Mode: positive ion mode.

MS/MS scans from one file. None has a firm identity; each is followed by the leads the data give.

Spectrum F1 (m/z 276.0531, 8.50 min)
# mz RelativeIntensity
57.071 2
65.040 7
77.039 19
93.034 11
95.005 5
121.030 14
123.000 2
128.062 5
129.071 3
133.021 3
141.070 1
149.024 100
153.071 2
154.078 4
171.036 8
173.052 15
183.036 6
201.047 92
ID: Low-mass fragments fit 77.039 C6H5+, 65.040 C5H5+. Ranked ion formulas (unconfirmed): C10H14NO6S+ (89% of fragment height).

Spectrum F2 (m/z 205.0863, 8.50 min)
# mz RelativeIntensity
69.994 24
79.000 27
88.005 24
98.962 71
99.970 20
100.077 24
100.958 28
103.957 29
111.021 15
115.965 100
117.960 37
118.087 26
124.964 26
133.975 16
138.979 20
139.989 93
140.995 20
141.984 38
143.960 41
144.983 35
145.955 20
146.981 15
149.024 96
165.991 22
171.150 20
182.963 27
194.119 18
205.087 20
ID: Best ion formula, uncertain: C12H13O3+. Some main peaks are unassigned, so the spectrum may be mixed.

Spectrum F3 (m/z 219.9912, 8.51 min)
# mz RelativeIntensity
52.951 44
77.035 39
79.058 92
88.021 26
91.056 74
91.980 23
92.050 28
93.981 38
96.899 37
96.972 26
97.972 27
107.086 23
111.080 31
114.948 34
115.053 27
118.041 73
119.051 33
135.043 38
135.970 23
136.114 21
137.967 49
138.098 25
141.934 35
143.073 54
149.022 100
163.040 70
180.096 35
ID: Unassigned.

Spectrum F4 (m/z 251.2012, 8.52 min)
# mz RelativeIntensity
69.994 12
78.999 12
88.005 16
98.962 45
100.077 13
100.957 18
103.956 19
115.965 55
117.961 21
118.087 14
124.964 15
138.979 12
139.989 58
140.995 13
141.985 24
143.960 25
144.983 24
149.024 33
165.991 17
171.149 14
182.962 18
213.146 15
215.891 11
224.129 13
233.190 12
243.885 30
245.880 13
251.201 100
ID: The ion is C16H27O2+. A better scan would help confirm this. Some main peaks are unassigned, so the spectrum may be mixed.

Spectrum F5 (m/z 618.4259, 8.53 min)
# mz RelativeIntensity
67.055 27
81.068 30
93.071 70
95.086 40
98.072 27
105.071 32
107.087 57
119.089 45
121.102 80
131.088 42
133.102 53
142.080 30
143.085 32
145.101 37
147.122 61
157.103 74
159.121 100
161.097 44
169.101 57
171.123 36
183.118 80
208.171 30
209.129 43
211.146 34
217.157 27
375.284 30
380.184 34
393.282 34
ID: Low-mass fragments fit 133.102 C10H13+, 121.102 C9H13+, 107.087 C8H11+, 105.071 C8H9+, 95.086 C7H11+, 93.071 C7H9+, 67.055 C5H7+.

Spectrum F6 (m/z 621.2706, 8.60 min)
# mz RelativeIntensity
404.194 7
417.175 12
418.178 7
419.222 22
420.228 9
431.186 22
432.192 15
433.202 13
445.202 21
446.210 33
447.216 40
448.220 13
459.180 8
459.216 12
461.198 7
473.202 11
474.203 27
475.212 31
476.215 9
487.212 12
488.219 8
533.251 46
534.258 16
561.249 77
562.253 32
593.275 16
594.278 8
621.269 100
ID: Mass differences fit CO to 593.275, C2H4O2 to 561.249, C6H10O4 to 475.212.

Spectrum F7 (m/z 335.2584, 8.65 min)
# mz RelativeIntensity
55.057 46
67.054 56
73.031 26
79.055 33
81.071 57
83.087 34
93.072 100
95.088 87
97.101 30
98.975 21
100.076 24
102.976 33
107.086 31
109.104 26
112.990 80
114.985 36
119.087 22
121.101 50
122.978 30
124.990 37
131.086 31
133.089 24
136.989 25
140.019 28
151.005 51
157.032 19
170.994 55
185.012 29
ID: The ion is C21H35O3+. Some main peaks are unassigned, so the spectrum may be mixed.

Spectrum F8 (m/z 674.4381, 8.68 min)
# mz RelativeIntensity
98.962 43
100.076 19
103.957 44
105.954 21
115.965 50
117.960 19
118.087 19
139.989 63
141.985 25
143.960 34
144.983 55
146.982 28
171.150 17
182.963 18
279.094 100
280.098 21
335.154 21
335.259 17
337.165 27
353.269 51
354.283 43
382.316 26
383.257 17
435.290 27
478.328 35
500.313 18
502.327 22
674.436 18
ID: Best ion formula, uncertain: C35H65NO9P+. A better scan would help confirm this.

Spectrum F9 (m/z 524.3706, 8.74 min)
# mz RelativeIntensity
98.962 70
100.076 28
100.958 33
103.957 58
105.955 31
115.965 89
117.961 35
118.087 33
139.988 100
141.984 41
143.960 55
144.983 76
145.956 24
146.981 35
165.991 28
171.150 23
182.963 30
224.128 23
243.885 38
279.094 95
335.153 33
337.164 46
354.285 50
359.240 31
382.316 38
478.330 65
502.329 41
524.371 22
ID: Best ion formula, uncertain: C26H55NO7P+.

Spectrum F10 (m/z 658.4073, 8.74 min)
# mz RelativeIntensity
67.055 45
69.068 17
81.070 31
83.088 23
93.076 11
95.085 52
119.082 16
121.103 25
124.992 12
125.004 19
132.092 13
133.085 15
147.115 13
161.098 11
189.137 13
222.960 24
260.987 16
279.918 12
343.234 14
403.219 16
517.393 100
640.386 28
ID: Mass differences fit C2H8NO4P to 517.393. Low-mass fragments fit 119.082 C4H11N2O2+, 67.055 C5H7+.

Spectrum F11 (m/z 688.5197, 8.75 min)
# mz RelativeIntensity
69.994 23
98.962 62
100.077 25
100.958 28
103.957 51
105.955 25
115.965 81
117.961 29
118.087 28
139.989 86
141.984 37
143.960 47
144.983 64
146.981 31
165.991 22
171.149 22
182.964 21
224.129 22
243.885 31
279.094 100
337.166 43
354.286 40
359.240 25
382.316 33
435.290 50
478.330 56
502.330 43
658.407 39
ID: Low-mass fragments fit 118.087 C5H12NO2+, 100.077 C5H10NO+.

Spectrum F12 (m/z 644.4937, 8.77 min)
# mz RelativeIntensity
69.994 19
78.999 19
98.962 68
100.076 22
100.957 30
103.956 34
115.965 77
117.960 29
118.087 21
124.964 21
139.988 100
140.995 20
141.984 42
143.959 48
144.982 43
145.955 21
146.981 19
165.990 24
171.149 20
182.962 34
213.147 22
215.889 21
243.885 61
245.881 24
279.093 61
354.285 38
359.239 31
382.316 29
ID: Best ion formula, uncertain: C32H70NO11+. A better scan would help confirm this. Some main peaks are unassigned, so the spectrum may be mixed.

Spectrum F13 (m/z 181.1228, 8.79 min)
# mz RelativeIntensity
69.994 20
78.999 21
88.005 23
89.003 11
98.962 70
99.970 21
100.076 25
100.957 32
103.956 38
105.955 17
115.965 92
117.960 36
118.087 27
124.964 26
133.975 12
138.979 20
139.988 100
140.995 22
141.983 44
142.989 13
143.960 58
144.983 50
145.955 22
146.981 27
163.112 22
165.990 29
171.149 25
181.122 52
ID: Best ion formula, uncertain: C11H17O2+. Possibly formed in the source. Some main peaks are unassigned, so the spectrum may be mixed.

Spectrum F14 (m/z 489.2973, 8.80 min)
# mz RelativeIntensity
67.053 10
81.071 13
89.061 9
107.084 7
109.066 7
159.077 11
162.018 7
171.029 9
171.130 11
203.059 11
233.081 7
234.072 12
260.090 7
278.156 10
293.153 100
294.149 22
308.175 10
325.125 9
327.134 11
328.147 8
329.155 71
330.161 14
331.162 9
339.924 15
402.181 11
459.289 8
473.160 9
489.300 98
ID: Low-mass fragments fit 159.077 C6H11N2O3+, 89.061 C4H9O2+, 81.071 C6H9+.

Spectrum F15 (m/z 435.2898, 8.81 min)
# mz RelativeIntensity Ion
81.072 16 C6H9+
91.054 14 C7H7+
93.072 16
95.087 16 C7H11+
98.983 11
105.070 29 C8H9+
107.084 13
109.066 100 C7H9O+
110.073 9
119.088 16
125.002 11
129.070 12 C10H9+
131.085 11 C10H11+
133.102 14 C10H13+
135.085 12
142.074 11
143.085 11
145.103 17 C11H13+
156.094 10 C12H12+•
157.107 12
159.118 13 C12H15+
165.091 10 C10H13O2+
169.100 17
171.119 11 C13H15+
173.100 9
197.133 16 C15H17+
210.139 10
435.294 9 C29H39O3+ (precursor)
ID: Best ion formula, uncertain: C29H39O3+.
